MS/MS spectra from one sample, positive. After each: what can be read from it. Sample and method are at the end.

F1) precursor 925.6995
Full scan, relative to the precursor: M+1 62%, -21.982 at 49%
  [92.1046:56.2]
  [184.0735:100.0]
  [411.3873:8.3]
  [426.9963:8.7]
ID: Likely the lipid PC 44:5;O (C52H94NO9P, [M+NH4]+). It comes off at 2.8 min. CE 30.
Assigned peaks: 184.0735 C5H15NO4P+

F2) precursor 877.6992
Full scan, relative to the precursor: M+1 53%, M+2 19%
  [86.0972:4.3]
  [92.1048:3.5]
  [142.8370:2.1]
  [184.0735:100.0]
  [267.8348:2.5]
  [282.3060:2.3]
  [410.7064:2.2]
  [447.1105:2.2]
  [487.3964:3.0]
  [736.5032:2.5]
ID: A weak lead: PS O-42:1, C48H94NO9P, [M+NH4]+. This scan alone may not settle the call. It comes off at 2.9 min. CE 30.
Assigned peaks: 86.0972 C5H12N+; 184.0735 C5H15NO4P+

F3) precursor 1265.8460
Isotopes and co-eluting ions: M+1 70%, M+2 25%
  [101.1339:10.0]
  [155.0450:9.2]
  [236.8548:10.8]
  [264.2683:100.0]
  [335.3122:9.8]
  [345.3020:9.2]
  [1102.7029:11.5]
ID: Ion formula probably C65H121N2O21+. It comes off at 2.9 min. CE 30.

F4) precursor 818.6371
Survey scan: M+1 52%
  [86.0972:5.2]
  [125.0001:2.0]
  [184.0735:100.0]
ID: Ion formula probably C47H90NNaO6P+. Another ion of the same compound would help confirm this. It comes off at 3.0 min. CE 30.
Assigned peaks: 86.0972 C5H12N+

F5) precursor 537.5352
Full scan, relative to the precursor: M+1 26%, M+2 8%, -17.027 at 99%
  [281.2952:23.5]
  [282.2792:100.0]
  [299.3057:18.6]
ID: Ion formula probably C34H69N2O2+. This scan alone may not settle the call. It comes off at 3.0 min. CE 30.

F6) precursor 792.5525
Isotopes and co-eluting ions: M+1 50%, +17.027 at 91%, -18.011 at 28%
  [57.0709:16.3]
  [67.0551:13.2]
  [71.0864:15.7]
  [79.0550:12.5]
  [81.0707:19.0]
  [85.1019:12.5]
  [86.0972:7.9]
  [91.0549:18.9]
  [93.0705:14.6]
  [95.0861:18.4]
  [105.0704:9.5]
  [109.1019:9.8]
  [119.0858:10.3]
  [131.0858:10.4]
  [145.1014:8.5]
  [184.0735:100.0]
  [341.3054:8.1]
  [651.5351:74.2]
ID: Ion formula probably C45H79NO8P+. Class: Glycerophospholipids. It comes off at 2.9 min. CE 30.
Assigned peaks: 57.0709 C4H9+; 67.0551 C5H7+; 71.0864 C5H11+; 79.0550 C6H7+; 81.0707 C6H9+; 85.1019 C6H13+; 86.0972 C5H12N+; 91.0549 C7H7+; 93.0705 C7H9+; 95.0861 C7H11+; 105.0704 C8H9+; 109.1019 C8H13+; 119.0858 C9H11+; 131.0858 C10H11+; 145.1014 C11H13+; 184.0735 C5H15NO4P+

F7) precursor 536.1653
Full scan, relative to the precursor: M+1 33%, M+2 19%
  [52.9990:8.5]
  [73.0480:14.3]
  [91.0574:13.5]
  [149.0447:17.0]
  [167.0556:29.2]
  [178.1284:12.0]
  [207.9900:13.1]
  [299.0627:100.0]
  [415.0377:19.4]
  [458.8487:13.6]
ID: Reads as siloxane background ion. It comes off at 2.9 min. CE 30.

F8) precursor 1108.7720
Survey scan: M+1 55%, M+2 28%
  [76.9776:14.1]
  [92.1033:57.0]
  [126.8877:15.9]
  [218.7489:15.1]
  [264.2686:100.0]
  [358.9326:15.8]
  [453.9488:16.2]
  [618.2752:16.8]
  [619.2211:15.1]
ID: Ion formula probably C58H110NO18+. It comes off at 3.0 min. CE 30.

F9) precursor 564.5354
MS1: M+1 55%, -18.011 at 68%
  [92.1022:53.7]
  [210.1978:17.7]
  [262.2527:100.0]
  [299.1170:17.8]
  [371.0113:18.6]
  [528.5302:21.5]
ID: Composition C36H70NO3+; not identified further. This scan alone may not settle the call. It comes off at 3.0 min. CE 30.

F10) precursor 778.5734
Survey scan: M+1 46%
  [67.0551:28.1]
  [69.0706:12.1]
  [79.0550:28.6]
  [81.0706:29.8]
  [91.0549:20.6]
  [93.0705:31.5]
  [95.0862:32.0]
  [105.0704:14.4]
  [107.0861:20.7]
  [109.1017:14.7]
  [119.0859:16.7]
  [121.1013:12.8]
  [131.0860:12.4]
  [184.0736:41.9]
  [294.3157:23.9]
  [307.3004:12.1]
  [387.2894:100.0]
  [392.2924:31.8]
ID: Composition C45H81NO7P+; not identified further. It comes off at 3.0 min. CE 30.
Assigned peaks: 67.0551 C5H7+; 69.0706 C5H9+; 79.0550 C6H7+; 81.0706 C6H9+; 91.0549 C7H7+; 93.0705 C7H9+; 95.0862 C7H11+; 105.0704 C8H9+; 107.0861 C8H11+; 109.1017 C8H13+; 119.0859 C9H11+; 121.1013 C9H13+; 131.0860 C10H11+; 184.0736 C5H15NO4P+; 307.3004 C21H39O+

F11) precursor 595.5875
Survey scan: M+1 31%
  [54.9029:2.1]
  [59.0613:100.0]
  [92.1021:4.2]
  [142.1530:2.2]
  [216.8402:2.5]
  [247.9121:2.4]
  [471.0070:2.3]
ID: Small ions: 59.0613 C2H7N2+. Candidate ion formulas, none certain: C36H75N4O2+, score 0.08. It comes off at 3.0 min. CE 30.

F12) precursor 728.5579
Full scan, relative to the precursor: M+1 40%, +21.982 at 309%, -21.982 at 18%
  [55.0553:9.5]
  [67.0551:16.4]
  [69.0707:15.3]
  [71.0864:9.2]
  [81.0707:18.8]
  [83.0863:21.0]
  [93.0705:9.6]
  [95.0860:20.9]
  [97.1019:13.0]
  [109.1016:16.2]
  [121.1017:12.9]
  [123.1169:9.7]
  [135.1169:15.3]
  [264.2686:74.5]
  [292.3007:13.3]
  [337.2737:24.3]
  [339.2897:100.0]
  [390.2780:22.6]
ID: Composition C41H79NO7P+; not identified further. It comes off at 3.0 min. CE 30.

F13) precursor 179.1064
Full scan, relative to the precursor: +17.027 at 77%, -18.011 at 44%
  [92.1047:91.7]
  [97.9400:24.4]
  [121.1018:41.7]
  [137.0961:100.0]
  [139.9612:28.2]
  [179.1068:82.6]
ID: Likely formula C11H14O2 ([M+H]+, ion C11H15O2+). It comes off at 2.8 min. CE 30.

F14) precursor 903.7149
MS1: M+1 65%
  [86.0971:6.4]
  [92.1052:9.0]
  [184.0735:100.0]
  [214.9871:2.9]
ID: A weak lead: PC 42:2;O, C50H96NO9P, [M+NH4]+. It comes off at 2.9 min. CE 30.
Assigned peaks: 86.0971 C5H12N+; 184.0735 C5H15NO4P+

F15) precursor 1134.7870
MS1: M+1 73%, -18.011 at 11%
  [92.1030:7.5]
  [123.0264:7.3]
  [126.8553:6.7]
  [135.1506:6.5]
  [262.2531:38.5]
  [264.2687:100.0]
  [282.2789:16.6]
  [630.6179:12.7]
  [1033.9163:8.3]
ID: Composition C60H112NO18+; not identified further. This scan alone may not settle the call. It comes off at 3.0 min. CE 30.

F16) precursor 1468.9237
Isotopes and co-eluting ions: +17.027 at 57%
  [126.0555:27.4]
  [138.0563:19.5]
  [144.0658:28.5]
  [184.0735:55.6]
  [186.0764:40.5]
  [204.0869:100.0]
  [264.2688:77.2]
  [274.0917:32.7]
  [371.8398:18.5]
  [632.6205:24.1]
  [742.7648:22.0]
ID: Small ions: 144.0658 C6H10NO3+, 138.0563 C7H8NO2+, 126.0555 C6H8NO2+. It comes off at 2.8 min. CE 30.

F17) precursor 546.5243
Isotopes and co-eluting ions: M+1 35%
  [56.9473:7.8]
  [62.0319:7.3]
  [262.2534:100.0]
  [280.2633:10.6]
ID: Likely formula C36H69NO3 ([M+H-H2O]+, ion C36H68NO2+). It comes off at 2.9 min. CE 30.
Assigned peaks: 262.2534 C18H32N+

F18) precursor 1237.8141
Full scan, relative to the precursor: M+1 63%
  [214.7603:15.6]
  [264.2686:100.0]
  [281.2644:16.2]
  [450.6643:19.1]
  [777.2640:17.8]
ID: Ion formula probably C63H117N2O21+. It comes off at 2.7 min. CE 30.

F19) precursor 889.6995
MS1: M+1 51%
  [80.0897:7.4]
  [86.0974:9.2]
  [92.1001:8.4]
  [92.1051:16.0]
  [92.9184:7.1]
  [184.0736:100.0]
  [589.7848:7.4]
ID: A weak lead: PS O-43:2, C49H94NO9P, [M+NH4]+. This scan alone may not settle the call. It comes off at 2.8 min. CE 30.
Assigned peaks: 86.0974 C5H12N+; 184.0736 C5H15NO4P+

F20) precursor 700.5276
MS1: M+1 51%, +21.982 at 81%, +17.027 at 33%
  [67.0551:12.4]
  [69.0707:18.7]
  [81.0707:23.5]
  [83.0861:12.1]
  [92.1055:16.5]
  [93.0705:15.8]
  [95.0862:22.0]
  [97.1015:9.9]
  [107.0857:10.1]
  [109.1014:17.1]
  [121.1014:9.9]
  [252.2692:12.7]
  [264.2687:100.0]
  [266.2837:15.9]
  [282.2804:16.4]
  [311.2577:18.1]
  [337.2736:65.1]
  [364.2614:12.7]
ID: Composition C39H75NO7P+; not identified further. It comes off at 2.9 min. CE 30.

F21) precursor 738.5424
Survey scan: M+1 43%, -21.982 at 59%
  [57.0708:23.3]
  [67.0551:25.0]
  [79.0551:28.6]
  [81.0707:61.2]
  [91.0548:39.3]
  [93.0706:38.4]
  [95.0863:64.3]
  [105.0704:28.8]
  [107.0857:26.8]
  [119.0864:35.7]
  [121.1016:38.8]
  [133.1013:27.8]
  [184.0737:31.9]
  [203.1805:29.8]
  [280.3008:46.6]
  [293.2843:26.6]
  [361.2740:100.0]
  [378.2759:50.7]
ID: Composition C42H77NO7P+; not identified further. It comes off at 2.9 min. CE 30.
Assigned peaks: 57.0708 C4H9+; 67.0551 C5H7+; 79.0551 C6H7+; 81.0707 C6H9+; 91.0548 C7H7+; 93.0706 C7H9+; 95.0863 C7H11+; 105.0704 C8H9+; 107.0857 C8H11+; 119.0864 C9H11+; 121.1016 C9H13+; 133.1013 C10H13+; 184.0737 C5H15NO4P+; 203.1805 C15H23+; 280.3008 C19H38N+; 293.2843 C20H37O+

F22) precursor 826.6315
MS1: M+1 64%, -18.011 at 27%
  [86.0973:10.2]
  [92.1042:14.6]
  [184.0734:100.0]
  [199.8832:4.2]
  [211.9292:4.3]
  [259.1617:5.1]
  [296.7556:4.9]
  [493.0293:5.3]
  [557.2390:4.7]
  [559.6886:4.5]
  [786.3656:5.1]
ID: Ion formula probably C47H89NO8P+. This scan alone may not settle the call. It comes off at 3.0 min. CE 30.
Assigned peaks: 86.0973 C5H12N+; 184.0734 C5H15NO4P+

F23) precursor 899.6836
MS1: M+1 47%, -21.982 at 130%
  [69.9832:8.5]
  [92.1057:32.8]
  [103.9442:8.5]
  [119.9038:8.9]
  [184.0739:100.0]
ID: A weak lead: PC 42:4;O, C50H92NO9P, [M+NH4]+. It comes off at 2.8 min. CE 30.
Assigned peaks: 184.0739 C5H15NO4P+

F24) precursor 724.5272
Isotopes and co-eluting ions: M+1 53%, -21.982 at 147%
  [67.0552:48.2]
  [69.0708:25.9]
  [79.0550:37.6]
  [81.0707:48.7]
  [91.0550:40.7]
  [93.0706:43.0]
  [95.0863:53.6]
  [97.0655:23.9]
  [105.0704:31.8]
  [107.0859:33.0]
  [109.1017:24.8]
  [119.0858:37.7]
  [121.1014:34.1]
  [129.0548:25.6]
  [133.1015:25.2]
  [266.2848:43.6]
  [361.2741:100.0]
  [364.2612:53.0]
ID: Composition C41H75NO7P+; not identified further. It comes off at 2.9 min. CE 30.
Assigned peaks: 67.0552 C5H7+; 69.0708 C5H9+; 79.0550 C6H7+; 81.0707 C6H9+; 91.0550 C7H7+; 93.0706 C7H9+; 95.0863 C7H11+; 97.0655 C6H9O+; 105.0704 C8H9+; 107.0859 C8H11+; 109.1017 C8H13+; 119.0858 C9H11+; 121.1014 C9H13+; 129.0548 C6H9O3+; 133.1015 C10H13+; 266.2848 C18H36N+

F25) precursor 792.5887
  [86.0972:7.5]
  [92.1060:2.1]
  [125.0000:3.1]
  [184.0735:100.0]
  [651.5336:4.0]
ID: Likely the lipid PC O-38:6 (C46H82NO7P, [M+H]+). The spectrum may be mixed. It comes off at 2.8 min. CE 30.
Assigned peaks: 86.0972 C5H12N+; 184.0735 C5H15NO4P+; 651.5336 C36H76O7P+

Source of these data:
Organism: Homo sapiens
Instrument: Thermo Q Exactive Orbitrap
Strain: A375
Material: melanoma cells
Method: positive ion mode, C18 reversed phase
Extract: methanol
Run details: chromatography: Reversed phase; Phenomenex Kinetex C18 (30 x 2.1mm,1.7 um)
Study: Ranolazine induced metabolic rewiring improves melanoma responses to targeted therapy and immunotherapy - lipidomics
